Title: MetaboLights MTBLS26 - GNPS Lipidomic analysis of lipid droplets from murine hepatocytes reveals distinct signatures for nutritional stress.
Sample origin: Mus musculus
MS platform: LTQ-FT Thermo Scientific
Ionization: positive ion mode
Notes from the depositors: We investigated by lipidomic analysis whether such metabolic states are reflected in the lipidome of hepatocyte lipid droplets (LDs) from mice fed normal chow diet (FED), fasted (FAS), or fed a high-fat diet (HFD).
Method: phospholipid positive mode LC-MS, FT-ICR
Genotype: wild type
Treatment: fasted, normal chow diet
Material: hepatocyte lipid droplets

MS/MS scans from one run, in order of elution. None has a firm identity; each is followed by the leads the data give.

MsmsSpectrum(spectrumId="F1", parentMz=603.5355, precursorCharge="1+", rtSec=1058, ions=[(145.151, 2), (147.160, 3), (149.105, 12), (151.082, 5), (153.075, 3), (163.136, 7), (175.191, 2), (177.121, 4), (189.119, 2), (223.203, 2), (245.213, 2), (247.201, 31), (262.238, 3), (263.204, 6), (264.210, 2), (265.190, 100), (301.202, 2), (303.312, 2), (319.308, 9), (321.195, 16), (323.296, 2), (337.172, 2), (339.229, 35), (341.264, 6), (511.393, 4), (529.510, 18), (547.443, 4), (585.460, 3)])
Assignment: Best ion formula, uncertain: C39H71O4+. This scan alone may not settle the call. Some main peaks are unassigned, so the spectrum may be mixed.

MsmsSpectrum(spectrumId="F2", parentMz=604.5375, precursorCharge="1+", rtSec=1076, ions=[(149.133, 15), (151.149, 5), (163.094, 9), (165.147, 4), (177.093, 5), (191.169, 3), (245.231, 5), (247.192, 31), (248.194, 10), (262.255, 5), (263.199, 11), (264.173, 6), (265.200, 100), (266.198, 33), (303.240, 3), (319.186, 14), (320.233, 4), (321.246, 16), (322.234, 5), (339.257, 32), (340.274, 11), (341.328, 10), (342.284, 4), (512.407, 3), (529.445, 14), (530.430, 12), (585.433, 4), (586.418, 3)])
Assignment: Best ion formula, uncertain: C39H71O4+. The selected precursor is its M+1 isotope peak.

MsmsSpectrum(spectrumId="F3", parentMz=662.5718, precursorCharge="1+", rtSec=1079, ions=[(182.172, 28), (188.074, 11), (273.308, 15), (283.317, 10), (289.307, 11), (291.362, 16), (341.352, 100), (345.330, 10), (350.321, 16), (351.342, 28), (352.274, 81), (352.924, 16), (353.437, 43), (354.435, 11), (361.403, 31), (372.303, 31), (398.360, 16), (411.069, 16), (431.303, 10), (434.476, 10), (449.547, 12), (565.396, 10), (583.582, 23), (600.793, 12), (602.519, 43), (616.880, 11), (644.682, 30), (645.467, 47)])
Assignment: Best ion formula, uncertain: C41H76NO5+. Some main peaks are unassigned, so the spectrum may be mixed.

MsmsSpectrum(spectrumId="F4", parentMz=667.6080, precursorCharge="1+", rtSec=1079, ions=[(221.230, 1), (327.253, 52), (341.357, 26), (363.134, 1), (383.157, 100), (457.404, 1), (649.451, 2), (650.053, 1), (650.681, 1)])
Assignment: Best ion formula, uncertain: C41H80NO5+. The selected precursor is its M+1 isotope peak.

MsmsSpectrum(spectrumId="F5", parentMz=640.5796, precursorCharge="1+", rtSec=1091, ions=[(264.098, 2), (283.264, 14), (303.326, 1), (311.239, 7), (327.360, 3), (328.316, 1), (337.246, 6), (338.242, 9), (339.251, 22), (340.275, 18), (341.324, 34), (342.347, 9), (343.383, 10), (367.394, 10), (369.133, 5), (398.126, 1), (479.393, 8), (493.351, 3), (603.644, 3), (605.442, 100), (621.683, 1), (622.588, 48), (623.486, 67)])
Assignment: Best ion formula, uncertain: C39H76NO5+. The selected precursor is its M+2 isotope peak.

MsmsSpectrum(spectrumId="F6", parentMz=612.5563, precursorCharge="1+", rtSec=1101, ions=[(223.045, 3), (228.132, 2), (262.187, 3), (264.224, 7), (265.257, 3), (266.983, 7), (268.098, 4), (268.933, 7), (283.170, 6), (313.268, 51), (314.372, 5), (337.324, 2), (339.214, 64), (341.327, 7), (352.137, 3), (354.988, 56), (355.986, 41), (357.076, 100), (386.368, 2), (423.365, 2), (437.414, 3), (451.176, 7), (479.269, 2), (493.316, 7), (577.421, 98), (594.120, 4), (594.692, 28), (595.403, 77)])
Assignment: Best ion formula, uncertain: C37H74NO5+. Some main peaks are unassigned, so the spectrum may be mixed.

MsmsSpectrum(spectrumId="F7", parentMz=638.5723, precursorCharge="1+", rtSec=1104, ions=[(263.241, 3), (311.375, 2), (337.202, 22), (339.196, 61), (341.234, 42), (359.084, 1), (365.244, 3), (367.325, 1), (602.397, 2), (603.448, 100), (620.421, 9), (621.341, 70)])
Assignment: Best ion formula, uncertain: C39H76NO5+. This scan alone may not settle the call. Some main peaks are unassigned, so the spectrum may be mixed.

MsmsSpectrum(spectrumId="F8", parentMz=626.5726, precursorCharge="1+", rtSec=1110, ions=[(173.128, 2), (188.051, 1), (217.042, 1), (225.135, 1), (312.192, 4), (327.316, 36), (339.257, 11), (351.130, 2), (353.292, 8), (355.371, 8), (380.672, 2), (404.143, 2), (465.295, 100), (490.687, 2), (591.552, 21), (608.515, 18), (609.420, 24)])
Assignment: Best ion formula, uncertain: C38H76NO5+. This scan alone may not settle the call. Some main peaks are unassigned, so the spectrum may be mixed.

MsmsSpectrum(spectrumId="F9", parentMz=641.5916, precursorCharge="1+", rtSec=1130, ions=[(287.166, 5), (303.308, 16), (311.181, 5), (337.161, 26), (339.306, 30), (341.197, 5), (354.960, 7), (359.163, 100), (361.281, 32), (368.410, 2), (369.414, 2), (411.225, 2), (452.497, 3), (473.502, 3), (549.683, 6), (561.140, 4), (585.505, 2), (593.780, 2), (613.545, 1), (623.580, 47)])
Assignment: Best ion formula, uncertain: C39H78NO5+. The selected precursor is its M+1 isotope peak.

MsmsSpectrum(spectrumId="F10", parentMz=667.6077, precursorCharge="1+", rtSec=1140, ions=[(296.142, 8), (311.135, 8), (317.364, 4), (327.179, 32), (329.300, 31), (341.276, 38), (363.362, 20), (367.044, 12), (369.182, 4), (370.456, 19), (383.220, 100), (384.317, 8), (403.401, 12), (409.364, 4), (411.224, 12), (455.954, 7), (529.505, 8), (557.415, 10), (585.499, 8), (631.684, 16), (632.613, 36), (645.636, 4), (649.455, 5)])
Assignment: Best ion formula, uncertain: C41H80NO5+. The selected precursor is its M+1 isotope peak.

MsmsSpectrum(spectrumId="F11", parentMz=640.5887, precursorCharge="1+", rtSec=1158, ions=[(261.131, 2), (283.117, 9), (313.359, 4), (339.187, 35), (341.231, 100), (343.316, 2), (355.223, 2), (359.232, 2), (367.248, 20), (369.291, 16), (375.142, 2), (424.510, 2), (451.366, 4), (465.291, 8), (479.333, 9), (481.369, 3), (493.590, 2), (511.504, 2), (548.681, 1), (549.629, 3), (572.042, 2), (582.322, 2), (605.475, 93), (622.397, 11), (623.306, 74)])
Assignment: Best ion formula, uncertain: C39H78NO5+. Some main peaks are unassigned, so the spectrum may be mixed.

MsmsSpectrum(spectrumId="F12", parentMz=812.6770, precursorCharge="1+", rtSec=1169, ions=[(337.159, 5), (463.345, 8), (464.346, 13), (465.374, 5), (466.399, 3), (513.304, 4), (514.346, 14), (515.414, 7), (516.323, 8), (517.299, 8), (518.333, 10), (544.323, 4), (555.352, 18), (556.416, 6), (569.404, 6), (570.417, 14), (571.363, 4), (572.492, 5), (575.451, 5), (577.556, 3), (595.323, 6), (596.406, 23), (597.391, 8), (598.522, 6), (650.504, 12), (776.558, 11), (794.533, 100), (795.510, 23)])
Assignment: Best ion formula, uncertain: C51H90NO6+. Some main peaks are unassigned, so the spectrum may be mixed.

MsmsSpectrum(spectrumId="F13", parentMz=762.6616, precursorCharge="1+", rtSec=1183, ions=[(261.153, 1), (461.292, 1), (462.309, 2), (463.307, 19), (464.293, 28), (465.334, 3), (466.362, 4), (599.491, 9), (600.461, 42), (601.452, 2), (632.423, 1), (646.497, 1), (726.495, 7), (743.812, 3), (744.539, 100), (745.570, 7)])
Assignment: Best ion formula, uncertain: C47H88NO6+. This scan alone may not settle the call. Some main peaks are unassigned, so the spectrum may be mixed.

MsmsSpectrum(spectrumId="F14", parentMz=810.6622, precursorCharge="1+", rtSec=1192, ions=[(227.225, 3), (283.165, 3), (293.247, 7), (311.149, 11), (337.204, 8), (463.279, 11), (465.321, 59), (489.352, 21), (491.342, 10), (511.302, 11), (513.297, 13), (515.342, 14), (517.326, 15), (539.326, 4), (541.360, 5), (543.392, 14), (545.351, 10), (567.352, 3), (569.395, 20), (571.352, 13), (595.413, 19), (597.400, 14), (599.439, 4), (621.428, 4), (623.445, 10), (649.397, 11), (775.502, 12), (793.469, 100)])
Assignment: Best ion formula, uncertain: C49H89NNaO6+. This ion alone may not settle the call. Some main peaks are unassigned, so the spectrum may be mixed.

MsmsSpectrum(spectrumId="F15", parentMz=784.6463, precursorCharge="1+", rtSec=1194, ions=[(201.094, 2), (211.169, 1), (223.139, 2), (227.063, 3), (251.122, 2), (269.247, 2), (283.179, 2), (287.112, 1), (293.215, 14), (311.179, 20), (313.247, 4), (367.170, 1), (438.672, 1), (439.300, 100, "C23H44NaO6+"), (463.281, 7), (487.288, 3), (489.320, 2), (511.281, 15), (517.242, 3), (519.328, 2), (543.271, 2), (545.583, 1), (569.525, 1), (597.411, 4), (599.398, 3), (623.444, 16), (749.462, 2), (767.489, 37)])
Assignment: Best ion formula, uncertain: C47H87NNaO6+. This ion alone may not settle the call. (p = 0.58)

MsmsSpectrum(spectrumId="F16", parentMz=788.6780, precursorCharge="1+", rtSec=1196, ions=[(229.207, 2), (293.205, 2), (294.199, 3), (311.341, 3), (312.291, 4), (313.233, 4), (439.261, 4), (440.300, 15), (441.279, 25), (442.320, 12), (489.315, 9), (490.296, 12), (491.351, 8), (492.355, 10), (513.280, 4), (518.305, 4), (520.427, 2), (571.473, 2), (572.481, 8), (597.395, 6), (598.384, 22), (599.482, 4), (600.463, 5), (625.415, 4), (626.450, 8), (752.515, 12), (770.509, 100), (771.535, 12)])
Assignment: Best ion formula, uncertain: C49H90NO6+. Some main peaks are unassigned, so the spectrum may be mixed.

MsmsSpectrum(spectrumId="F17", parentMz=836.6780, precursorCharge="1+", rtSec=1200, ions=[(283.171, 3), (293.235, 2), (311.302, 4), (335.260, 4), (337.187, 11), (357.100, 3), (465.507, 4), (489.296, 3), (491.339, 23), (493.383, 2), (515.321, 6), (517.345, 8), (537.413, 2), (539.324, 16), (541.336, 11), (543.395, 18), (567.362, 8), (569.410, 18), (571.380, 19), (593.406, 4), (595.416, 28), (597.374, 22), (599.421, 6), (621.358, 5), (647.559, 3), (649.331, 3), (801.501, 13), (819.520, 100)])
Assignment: Best ion formula, uncertain: C51H91NNaO6+. This ion alone may not settle the call.

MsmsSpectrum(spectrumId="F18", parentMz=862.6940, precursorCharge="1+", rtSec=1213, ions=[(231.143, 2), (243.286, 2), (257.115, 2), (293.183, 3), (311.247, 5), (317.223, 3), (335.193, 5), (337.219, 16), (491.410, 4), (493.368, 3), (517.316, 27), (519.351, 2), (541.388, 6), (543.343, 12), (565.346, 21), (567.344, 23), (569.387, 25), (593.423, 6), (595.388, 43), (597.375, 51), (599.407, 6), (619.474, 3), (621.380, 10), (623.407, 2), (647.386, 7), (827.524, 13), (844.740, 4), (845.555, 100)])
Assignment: Best ion formula, uncertain: C55H92NO6+. Some main peaks are unassigned, so the spectrum may be mixed.

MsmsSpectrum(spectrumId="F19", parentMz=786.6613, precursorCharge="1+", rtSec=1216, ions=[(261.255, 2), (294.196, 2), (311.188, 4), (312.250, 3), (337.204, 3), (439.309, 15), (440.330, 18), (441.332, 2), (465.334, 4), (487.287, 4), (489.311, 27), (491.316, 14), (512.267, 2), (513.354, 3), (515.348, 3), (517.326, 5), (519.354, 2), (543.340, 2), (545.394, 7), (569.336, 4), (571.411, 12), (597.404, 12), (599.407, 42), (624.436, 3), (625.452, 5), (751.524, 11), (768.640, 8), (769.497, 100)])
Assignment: Best ion formula, uncertain: C47H89NNaO6+. This ion alone may not settle the call. Some main peaks are unassigned, so the spectrum may be mixed.
